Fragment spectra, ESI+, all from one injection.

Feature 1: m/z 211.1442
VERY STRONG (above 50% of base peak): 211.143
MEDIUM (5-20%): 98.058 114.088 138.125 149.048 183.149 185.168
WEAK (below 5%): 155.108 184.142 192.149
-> [M+H]+ of C11H18N2O2; a weak lead is Cyclo(proline-leucine), CC(C)CC1NC(=O)C2CCCN2C1=O or something close to it. Retention 4.1 min.

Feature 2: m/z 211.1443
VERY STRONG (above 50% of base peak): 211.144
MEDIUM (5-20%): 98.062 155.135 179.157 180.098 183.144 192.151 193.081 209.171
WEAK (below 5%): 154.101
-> The ion is C11H19N2O2+. A better scan would help confirm this. Retention 4.0 min.

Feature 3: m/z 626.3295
VERY STRONG (above 50% of base peak): 211.145 [C11H19N2O2+] 273.133 326.208 511.264
STRONG (20-50%): 183.147 301.131 398.183 [C20H24N5O4+] 626.324 [C31H44N7O7+ precursor]
MEDIUM (5-20%): 188.049 327.218
-> Ion C31H44N7O7+, likely [M+H]+ of C31H43N7O7; structure open. Retention 4.4 min.

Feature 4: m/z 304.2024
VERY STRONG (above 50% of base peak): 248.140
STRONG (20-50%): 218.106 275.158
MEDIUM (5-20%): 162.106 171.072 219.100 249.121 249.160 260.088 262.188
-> Precursor loses C4H8 to 248.140. Candidate ion formulas, none certain: C15H31NO3P+ 0.43; C17H26N3O2+ 0.18. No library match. Retention 4.7 min.

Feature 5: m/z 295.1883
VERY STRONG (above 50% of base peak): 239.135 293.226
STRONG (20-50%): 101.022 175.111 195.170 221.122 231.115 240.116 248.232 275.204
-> The ion is C17H27O4+. A better scan would help confirm this. Some main peaks are unassigned, so the spectrum may be mixed. Retention 5.1 min.

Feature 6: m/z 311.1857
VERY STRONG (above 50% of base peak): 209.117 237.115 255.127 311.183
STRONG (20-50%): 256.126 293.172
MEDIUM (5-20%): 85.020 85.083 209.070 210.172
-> Best ion formula, uncertain: C17H27O5+. A better scan would help confirm this. Some main peaks are unassigned, so the spectrum may be mixed. Retention 4.9 min.

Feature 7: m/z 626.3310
VERY STRONG (above 50% of base peak): 183.148 211.144 [C11H19N2O2+] 273.135 301.129 326.206 511.267
STRONG (20-50%): 229.153 [C11H21N2O3+] 274.135 327.206 398.183 [C20H24N5O4+]
-> Ion C31H44N7O7+, likely [M+H]+ of C31H43N7O7; structure open. Retention 4.2 min.

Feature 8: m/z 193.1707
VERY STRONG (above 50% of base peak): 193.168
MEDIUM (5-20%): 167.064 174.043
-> Best ion formula, uncertain: C12H21N2+. A better scan would help confirm this. Retention 5.3 min.

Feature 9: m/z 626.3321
VERY STRONG (above 50% of base peak): 273.133 326.208 511.268
STRONG (20-50%): 183.152 211.144 [C11H19N2O2+] 229.155 [C11H21N2O3+] 274.138 301.135 [C20H17N2O+] 398.184 [C20H24N5O4+] 626.332 [C31H44N7O7+ precursor]
-> Ion C31H44N7O7+, likely [M+H]+ of C31H43N7O7; structure open. Retention 4.4 min.

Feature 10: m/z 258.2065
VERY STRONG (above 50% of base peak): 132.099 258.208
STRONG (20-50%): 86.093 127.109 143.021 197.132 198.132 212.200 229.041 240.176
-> Ion C14H28NO3+, likely [M+H]+ of C14H27NO3; structure open. Some main peaks are unassigned, so the spectrum may be mixed. Retention 5.0 min.

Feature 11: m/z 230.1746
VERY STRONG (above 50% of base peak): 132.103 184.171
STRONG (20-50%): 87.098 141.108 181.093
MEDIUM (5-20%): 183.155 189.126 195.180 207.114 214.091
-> Ion C12H24NO3+, likely [M+H]+ of C12H23NO3; structure open. Retention 4.2 min.

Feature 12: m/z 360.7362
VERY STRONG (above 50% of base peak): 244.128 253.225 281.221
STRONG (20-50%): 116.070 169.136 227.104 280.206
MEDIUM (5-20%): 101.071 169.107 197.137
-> Fragments with one fitting formula: 116.070 C5H10NO2+, 101.071 C4H9N2O+. Formula: undetermined. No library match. Retention 4.0 min.

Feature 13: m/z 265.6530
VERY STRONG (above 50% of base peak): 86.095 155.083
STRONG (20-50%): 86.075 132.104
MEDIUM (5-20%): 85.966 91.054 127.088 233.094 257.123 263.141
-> Formula: undetermined. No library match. Retention 3.1 min.

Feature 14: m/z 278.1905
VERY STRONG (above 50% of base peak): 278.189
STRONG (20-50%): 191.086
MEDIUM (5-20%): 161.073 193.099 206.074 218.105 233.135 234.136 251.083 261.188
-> The ion is C20H24N+. Retention 4.1 min.

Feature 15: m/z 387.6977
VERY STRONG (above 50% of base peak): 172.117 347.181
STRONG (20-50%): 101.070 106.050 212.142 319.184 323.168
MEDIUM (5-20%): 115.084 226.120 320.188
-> Fragments with one fitting formula: 101.070 C4H9N2O+. Formula: undetermined. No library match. Retention 3.8 min.

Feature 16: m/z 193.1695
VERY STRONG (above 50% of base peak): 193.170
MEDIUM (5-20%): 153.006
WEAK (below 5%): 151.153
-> Best ion formula, uncertain: C12H21N2+. A better scan would help confirm this. Retention 5.4 min.

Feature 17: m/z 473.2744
VERY STRONG (above 50% of base peak): 229.156
STRONG (20-50%): 473.272
MEDIUM (5-20%): 116.070 [C5H10NO2+] 215.139 [C10H19N2O3+] 217.133 [C13H17N2O+] 230.155 [C15H20NO+] 231.167 245.128 [C14H17N2O2+] 423.261 [C21H35N4O5+ (C4H2 lost)]
WEAK (below 5%): 183.145
-> Ion C25H37N4O5+, likely [M+H]+ of C25H36N4O5; structure open. A better scan would help confirm this. Retention 3.2 min.
Ranked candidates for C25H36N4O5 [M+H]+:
  CCC(C)C(NC(=O)C1CCCN1C(=O)C(Cc1ccccc1)NC(=O)C1CCCN1)C(=O)O (in silico): 17%
  CC(C)CC(NC(=O)C1CCCN1C(=O)C(Cc1ccccc1)NC(=O)C1CCCN1)C(=O)O (in silico): 3%
  none of these: 80%

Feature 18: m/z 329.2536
VERY STRONG (above 50% of base peak): 329.252 [C16H33N4O3+ precursor]
MEDIUM (5-20%): 115.090 116.071 [C5H10NO2+] 130.098 [C5H12N3O+ (C11H21NO2 lost)] 150.057 158.071 [C9H8N3+ (C7H25NO3 lost)] 181.093 201.113 270.216 [C14H28N3O2+ (C2H5NO lost)] 312.225 [C16H30N3O3+ (NH3 lost)]
-> Ion C16H33N4O3+, likely [M+H]+ of C16H32N4O3; structure open. A better scan would help confirm this. Retention 3.9 min.
Ranked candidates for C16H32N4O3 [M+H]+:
  C10:0 N-Acyl Arginine, CCCCCCCCCC(=O)NC(CCCNC(=N)N)C(=O)O (in silico): 10%
  none of these: 90%

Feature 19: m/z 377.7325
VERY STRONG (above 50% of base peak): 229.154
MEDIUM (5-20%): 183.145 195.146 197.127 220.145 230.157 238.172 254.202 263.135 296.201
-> Formula: undetermined. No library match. Retention 3.4 min.

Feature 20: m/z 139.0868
VERY STRONG (above 50% of base peak): 139.086 [C7H11N2O+ precursor]
STRONG (20-50%): 109.077 [C6H9N2+ (CH2O lost)]
MEDIUM (5-20%): 96.070 110.076 121.058 121.077 [C7H9N2+ (H2O lost)]
WEAK (below 5%): 122.081
-> Ion C7H11N2O+, likely [M+H]+ of C7H10N2O; structure open. Retention 4.0 min.
Ranked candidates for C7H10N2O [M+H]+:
  (3-amino-2-methyl-4-pyridinyl)methanol, Cc1nccc(CO)c1N: 11%
  4,4a,5,8-tetrahydro-2H-pyrido[2,3-d][1,3]oxazine, C1=CNC2=NCOCC2C1: 4%
  (2,5-dimethylpyrimidin-4-yl)methanol, Cc1ncc(C)c(CO)n1: 3%
  none of these: 82%

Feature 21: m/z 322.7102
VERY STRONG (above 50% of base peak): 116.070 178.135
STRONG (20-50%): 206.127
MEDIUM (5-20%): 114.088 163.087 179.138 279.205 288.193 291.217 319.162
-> Fragments with one fitting formula: 116.070 C5H10NO2+. Formula: undetermined. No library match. Retention 3.7 min.

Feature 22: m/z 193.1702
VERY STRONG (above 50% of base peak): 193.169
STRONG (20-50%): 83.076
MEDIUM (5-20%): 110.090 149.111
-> Best ion formula, uncertain: C12H21N2+. A better scan would help confirm this. Retention 4.7 min.

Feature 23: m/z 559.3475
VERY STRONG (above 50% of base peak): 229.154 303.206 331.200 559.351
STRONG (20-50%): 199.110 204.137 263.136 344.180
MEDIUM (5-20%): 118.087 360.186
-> Fragments with one fitting formula: 118.087 C5H12NO2+. Formula: undetermined. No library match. Retention 4.2 min.

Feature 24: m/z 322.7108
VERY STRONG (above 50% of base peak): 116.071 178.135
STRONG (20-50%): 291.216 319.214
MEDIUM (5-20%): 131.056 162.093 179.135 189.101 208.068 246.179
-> Fragments with one fitting formula: 116.071 C5H10NO2+. Formula: undetermined. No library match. Retention 3.5 min.

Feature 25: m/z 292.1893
VERY STRONG (above 50% of base peak): 166.088 [C9H12NO2+ (C8H14O lost)]
STRONG (20-50%): 120.081 [C8H10N+ (C9H16O3 lost)] 292.189 [C17H26NO3+ precursor]
MEDIUM (5-20%): 107.047 121.087 274.165
WEAK (below 5%): 164.117 209.052 246.177 247.178
-> [M+H]+ of C17H25NO3; best candidate, uncertain: Phe-C8:0, CCCCCCCC(=O)NC(Cc1ccccc1)C(=O)O. Retention 5.1 min.
Ranked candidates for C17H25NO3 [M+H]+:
  Phe-C8:0, CCCCCCCC(=O)NC(Cc1ccccc1)C(=O)O: 52%
  none of these: 48%

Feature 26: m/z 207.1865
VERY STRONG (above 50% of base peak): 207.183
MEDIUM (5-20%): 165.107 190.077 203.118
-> Best ion formula, uncertain: C13H23N2+. A better scan would help confirm this. Retention 5.4 min.

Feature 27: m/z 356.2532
VERY STRONG (above 50% of base peak): 243.169 [C12H23N2O3+ (C6H11NO lost)] 356.251 [C18H34N3O4+ precursor]
STRONG (20-50%): 211.180 [C12H23N2O+ (C6H11NO3 lost)] 239.181
MEDIUM (5-20%): 120.079 [C8H10N+] 132.098 154.159 [C10H20N+] 155.164 207.125 219.118
-> Ion C18H34N3O4+, likely [M+H]+ of C18H33N3O4; structure open. Likely class: Carboxylic acids and derivatives. A better scan would help confirm this. Retention 3.2 min.

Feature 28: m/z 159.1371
VERY STRONG (above 50% of base peak): 159.138 [C9H19O2+ precursor]
STRONG (20-50%): 89.059 103.076 [C5H11O2+ (C4H8 lost)]
MEDIUM (5-20%): 82.071 91.056 98.863 104.079 111.075 123.115 [C9H15+ (2 H2O lost)]
-> Ion C9H19O2+, likely [M+H]+ of C9H18O2; structure open. Retention 4.9 min.
Ranked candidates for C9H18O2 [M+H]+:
  1-methoxyoctan-2-one, CCCCCCC(=O)COC: 20%
  Methyl n-octanoate, CCCCCCCC(=O)OC: 11%
  Butyl isovalerate, CCCCOC(=O)CC(C)C: 6%
  Butyl valerate, CCCCOC(=O)CCCC: 6%
  none of these: 57%

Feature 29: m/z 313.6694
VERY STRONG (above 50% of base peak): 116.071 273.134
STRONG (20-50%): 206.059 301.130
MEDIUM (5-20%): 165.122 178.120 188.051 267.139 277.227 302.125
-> Formula: undetermined. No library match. Retention 4.4 min.

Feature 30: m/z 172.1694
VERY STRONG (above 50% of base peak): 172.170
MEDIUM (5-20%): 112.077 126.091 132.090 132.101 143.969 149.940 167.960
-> Best ion formula, uncertain: C10H22NO+. Retention 4.8 min.

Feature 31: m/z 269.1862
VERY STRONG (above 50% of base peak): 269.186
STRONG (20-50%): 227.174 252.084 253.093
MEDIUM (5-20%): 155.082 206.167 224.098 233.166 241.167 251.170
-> The ion is C14H25N2O3+. A better scan would help confirm this. Retention 3.4 min.

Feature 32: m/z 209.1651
VERY STRONG (above 50% of base peak): 209.167 [C12H21N2O+ precursor]
MEDIUM (5-20%): 191.156 [C12H19N2+ (H2O lost)]
WEAK (below 5%): 123.097 135.091 [C8H11N2+ (C4H10O lost)] 136.101 153.097 166.145 179.147 183.151 192.145
-> Ion C12H21N2O+, likely [M+H]+ of C12H20N2O; structure open. A better scan would help confirm this. Retention 3.8 min.
Ranked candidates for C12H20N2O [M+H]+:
  [4-[butyl(methyl)amino]-6-methyl-3-pyridinyl]methanol, CCCCN(C)c1cc(C)ncc1CO: 9%
  Cc1cc(N(C)CC(C)C)c(CO)cn1: 9%
  none of these: 82%

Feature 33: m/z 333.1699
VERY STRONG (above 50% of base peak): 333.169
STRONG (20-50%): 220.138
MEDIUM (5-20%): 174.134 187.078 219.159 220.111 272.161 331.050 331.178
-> Best ion formula, uncertain: C17H26NaO5+. Another ion of the same compound would help confirm this. Retention 4.9 min.

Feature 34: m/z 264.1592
VERY STRONG (above 50% of base peak): 120.080 [C8H10N+ (C7H12O3 lost)] 166.086 [C9H12NO2+ (C6H10O lost)]
STRONG (20-50%): 264.156 [C15H22NO3+ precursor]
MEDIUM (5-20%): 99.079 [C6H11O+ (C9H11NO2 lost)] 121.082 149.054 167.077 195.142 220.159 227.064
-> [M+H]+ of C15H21NO3; best candidate, uncertain: Phe-C6:0, CCCCCC(=O)NC(Cc1ccccc1)C(=O)O. Retention 4.3 min.
Ranked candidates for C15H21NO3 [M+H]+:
  Phe-C6:0, CCCCCC(=O)NC(Cc1ccccc1)C(=O)O: 63%
  2-(4-methylpentanoylamino)-3-phenylpropanoic acid, CC(C)CCC(=O)NC(Cc1ccccc1)C(=O)O: 7%
  none of these: 30%

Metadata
Organism: Staphylococcus pasteuri
Mass spectrometer: maXis
Study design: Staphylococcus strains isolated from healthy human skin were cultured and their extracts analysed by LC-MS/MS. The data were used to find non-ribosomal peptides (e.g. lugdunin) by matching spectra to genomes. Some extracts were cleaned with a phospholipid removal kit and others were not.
Preparation in this study: Cultures in Tryptic Soy Broth, freeze-thawed to lyse cells, supernatant cleaned with Phree phospholipid removal plate using methanol, dried, resuspended in methanol with internal standard; LC-MS/MS on maXis qTOF.
Material: bacterial culture supernatant extract
Setting: healthy human skin isolate
Medium: Tryptic Soy Broth
Extract: methanol
Data set: Staphylococcus healthy skin isolates
Accession: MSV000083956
